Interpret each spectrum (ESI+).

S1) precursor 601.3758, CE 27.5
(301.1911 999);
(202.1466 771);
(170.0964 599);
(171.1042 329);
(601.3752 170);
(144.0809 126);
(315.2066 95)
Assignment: Possibly a dimer of the ion at 301.1911. Low-mass fragments fit 170.0964 C12H12N+, 144.0809 C10H10N+.

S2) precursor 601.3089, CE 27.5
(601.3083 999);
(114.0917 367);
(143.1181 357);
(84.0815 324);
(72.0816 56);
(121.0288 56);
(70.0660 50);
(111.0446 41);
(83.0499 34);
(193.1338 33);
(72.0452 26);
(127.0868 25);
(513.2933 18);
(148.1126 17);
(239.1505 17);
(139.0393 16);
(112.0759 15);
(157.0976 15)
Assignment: Low-mass fragments fit 143.1181 C7H15N2O+, 127.0868 C6H11N2O+, 114.0917 C6H12NO+, 111.0446 C6H7O2+, 84.0815 C5H10N+. Often a marker: 84.0815 (lysine or pipecolate immonium); isomers are possible.

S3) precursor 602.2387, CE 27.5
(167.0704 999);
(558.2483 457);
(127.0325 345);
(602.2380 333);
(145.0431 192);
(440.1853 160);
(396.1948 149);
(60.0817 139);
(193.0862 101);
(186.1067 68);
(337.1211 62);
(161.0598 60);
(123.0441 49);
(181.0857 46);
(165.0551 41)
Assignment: Neutral losses: CO2 to 558.2483, C6H10O5 to 440.1853. Tentative formulas, best first: C26H40N3O11S+ (94% of fragment height).

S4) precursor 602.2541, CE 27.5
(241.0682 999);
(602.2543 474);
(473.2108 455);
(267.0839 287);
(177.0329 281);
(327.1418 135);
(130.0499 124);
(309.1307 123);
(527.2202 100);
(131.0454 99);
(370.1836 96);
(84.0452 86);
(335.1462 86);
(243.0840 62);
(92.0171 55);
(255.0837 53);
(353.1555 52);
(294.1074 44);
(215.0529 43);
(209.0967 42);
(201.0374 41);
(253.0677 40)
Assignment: Neutral losses: C5H7NO3 to 473.2108. Low-mass fragments fit 130.0499 C5H8NO3+.

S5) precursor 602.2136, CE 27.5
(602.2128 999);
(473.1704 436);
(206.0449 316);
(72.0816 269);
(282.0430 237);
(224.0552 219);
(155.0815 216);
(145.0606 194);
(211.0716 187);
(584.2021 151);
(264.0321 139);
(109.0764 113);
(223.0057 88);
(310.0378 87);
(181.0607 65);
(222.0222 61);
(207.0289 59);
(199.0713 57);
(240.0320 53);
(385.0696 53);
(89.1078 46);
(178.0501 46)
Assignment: Neutral losses: C5H7NO3 to 473.1704. Low-mass fragments fit 155.0815 C7H11N2O2+, 145.0606 C5H9N2O3+, 109.0764 C6H9N2+, 89.1078 C4H13N2+.

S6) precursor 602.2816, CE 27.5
(167.0703 999) [C9H11O3+];
(405.1908 465) [C22H29O7+ loss of C6H15NO6];
(193.0860 182) [C11H13O3+];
(163.0754 162) [C10H11O2+];
(423.2015 114) [C22H31O8+ loss of C6H13NO5];
(161.0597 85) [C10H9O2+];
(387.1811 79);
(131.0492 63) [C9H7O+];
(107.0496 61) [C7H7O+];
(355.1540 55);
(181.0860 50) [C10H13O3+]
Assignment: [M+NH4]+ of C28H40O13; a weak lead is COc1cc(CC(CO)C(COC2OC(CO)C(O)C(O)C2O)Cc2cc(OC)c(O)c(OC)c2)cc(OC)c1O or something close to it.
Chance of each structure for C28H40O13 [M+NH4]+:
- COc1cc(CC(CO)C(COC2OC(CO)C(O)C(O)C2O)Cc2cc(OC)c(O)c(OC)c2)cc(OC)c1O (0.23)
- COCC(Cc1cc(OC)c(O)c(OC)c1)C(COC1OC(CO)C(O)C(O)C1O)Cc1cc(O)c(O)c(OC)c1 (0.04)
- COc1cc(CC(CO)C(CO)Cc2cc(OC)c(OC3OC(CO)C(O)C(O)C3O)c(OC)c2)cc(OC)c1O (0.03)
- other (0.70)

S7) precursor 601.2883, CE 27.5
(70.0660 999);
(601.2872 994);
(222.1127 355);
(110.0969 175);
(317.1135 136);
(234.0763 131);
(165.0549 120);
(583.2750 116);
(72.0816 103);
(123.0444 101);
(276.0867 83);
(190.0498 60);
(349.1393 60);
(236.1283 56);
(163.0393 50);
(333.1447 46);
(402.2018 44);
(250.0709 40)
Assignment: Low-mass fragments fit 123.0444 C7H7O2+, 110.0969 C7H12N+.

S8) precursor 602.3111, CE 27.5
(602.3094 999) [precursor];
(473.2677 490) [C23H41N2O6S+ loss of C5H7NO3];
(277.2168 418) [C18H29O2+];
(162.0221 391) [C5H8NO3S+];
(116.0169 288) [C4H6NOS+];
(370.2408 252) [C20H36NO3S+];
(93.0706 242) [C7H9+];
(107.0859 216) [C8H11+];
(135.1169 195) [C10H15+];
(81.0705 185) [C6H9+];
(121.1015 171) [C9H13+];
(149.1332 168) [C11H17+];
(275.2007 165) [C18H27O2+];
(76.0222 160) [C2H6NS+];
(95.0860 154) [C7H11+];
(144.0114 144) [C5H6NO2S+];
(147.1167 129) [C11H15+];
(133.1012 121) [C10H13+];
(142.0323 114) [C6H8NOS+];
(79.0552 88) [C6H7+];
(119.0860 66) [C9H11+];
(161.1326 61) [C12H17+]
Assignment: C28H48N3O9S+; most likely C28H47N3O9S as [M+H]+. No structure assigned.

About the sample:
Source given for the study: Selaginella moellendorffii
Mass spectrometer: Q Exactive
Title: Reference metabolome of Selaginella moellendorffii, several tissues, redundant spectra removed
